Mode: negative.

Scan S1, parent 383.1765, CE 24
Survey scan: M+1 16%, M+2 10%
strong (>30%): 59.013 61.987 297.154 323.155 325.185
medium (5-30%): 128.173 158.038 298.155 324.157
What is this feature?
Precursor loses C2H4O2 to 323.155. Formula: undetermined. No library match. It comes off at 13.0 min.

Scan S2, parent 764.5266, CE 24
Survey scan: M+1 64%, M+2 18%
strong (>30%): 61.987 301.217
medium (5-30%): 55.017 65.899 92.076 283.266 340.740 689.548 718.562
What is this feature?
Composition C43H75NO8P-; not identified further. Likely class: Glycerophospholipids. A better scan would help confirm this. It comes off at 13.0 min.

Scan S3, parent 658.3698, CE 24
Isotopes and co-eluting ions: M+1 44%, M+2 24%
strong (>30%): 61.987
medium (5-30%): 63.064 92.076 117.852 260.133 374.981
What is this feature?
Ranked ion formulas (unconfirmed): C33H57NO10P- 0.30. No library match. It comes off at 13.1 min.

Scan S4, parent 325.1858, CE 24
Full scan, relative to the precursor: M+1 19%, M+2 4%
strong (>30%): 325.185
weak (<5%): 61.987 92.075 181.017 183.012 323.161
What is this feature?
Composition C18H29O3S-; not identified further. It comes off at 13.1 min.

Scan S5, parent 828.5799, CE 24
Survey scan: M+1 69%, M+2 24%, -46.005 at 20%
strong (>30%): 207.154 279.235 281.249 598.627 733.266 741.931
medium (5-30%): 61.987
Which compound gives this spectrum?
Tentative composition C45H83NO10P-. It comes off at 13.1 min.

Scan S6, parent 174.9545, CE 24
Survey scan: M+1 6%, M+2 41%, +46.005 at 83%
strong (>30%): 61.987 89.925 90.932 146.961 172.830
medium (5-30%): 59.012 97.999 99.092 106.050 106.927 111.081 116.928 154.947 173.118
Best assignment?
Likely inorganic or metal-containing ion. It comes off at 13.1 min.

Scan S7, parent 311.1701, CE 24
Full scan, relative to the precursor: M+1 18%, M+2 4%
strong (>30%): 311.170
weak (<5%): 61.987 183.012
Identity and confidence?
Composition C17H27O3S-; not identified further. A better scan would help confirm this. It comes off at 13.1 min.

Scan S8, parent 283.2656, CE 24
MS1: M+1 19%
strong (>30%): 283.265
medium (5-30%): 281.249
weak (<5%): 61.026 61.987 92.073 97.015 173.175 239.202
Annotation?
Composition C18H35O2-; not identified further. It comes off at 13.1 min.

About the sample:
Source: Homo sapiens
Instrument: Thermo Q Exactive Orbitrap
Strain: K562
Genotype: IFITM3 overexpression
Material: cultured cells
Run details: chromatography: Reversed phase; ACQUITY UPLC HSS T3 (150 x 2.1mm,1.8um); group: K562 Oe-IFITM3
Dataset: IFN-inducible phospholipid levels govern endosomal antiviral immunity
